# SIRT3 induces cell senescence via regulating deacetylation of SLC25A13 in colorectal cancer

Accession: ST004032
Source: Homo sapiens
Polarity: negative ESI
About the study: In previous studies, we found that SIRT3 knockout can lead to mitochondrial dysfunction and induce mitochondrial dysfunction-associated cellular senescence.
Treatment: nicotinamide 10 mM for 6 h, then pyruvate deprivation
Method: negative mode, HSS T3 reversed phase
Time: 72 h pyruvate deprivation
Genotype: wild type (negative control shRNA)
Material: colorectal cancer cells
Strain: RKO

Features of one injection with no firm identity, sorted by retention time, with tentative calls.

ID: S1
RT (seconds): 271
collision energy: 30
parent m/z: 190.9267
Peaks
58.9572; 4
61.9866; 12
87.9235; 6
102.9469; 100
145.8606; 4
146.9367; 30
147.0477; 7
Reads as inorganic or metal-containing ion.

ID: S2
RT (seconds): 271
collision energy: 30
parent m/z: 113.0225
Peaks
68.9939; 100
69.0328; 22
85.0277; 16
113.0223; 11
No annotation. The spectrum may be mixed.

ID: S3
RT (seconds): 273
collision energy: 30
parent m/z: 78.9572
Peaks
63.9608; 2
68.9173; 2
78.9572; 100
Reads as inorganic or metal-containing ion. A better scan would help confirm this.

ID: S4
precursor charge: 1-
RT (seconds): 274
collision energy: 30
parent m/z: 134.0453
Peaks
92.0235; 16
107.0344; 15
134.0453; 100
Best ion formula, uncertain: C4H8NO4-. A better scan would help confirm this.

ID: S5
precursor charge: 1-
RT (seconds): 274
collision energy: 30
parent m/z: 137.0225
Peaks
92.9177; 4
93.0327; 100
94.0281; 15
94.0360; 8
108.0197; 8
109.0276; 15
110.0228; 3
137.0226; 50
Mass differences fit CO to 109.0276, CO2 to 93.0327.

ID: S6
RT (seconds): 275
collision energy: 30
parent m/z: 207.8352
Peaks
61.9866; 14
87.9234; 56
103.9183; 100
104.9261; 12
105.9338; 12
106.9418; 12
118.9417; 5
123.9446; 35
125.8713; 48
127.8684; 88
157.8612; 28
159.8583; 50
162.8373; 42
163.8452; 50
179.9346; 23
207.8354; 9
Reads as inorganic or metal-containing ion. The spectrum may be mixed.

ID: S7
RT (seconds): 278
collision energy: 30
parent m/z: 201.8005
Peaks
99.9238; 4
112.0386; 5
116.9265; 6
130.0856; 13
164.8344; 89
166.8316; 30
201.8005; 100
Reads as inorganic or metal-containing ion.

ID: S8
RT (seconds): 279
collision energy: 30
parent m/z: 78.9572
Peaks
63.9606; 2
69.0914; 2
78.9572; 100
Reads as inorganic or metal-containing ion. A better scan would help confirm this.

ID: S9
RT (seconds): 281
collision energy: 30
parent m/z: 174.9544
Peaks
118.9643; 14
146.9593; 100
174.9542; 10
Probably not a sample metabolite as such: calcium adduct ion, CaC3H3O6-.

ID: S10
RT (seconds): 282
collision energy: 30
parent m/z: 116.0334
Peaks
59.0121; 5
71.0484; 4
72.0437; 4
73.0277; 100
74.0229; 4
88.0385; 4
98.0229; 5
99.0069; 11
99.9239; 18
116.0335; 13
Mass differences fit NH3 to 99.0069, HNCO to 73.0277.

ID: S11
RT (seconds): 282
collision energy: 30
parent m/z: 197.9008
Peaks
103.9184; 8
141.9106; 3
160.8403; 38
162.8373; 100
Reads as inorganic or metal-containing ion. The spectrum may be mixed.

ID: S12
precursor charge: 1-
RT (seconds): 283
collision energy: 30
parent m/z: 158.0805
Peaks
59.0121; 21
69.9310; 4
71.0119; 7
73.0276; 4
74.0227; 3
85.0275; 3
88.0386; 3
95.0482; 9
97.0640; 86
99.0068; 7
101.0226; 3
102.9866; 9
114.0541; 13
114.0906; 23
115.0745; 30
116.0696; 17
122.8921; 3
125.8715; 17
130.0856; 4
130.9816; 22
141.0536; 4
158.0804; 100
Mass differences fit C2H2O to 116.0696, HNCO to 115.0745, CO2 to 114.0906.

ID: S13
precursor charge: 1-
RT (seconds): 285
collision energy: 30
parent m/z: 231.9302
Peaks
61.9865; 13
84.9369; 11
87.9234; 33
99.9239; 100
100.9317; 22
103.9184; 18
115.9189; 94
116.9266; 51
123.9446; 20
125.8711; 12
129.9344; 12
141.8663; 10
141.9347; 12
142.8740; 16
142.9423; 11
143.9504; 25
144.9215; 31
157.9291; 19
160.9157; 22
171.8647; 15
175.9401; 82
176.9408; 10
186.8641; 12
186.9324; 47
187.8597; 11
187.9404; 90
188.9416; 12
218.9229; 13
Reads as inorganic or metal-containing ion.

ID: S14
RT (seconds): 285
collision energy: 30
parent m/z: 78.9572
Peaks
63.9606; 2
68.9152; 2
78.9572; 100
Reads as inorganic or metal-containing ion. A better scan would help confirm this.

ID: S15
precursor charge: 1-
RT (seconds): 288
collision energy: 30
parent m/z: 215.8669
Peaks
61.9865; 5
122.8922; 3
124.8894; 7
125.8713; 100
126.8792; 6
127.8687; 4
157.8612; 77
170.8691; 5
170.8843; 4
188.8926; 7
Reads as inorganic or metal-containing ion.
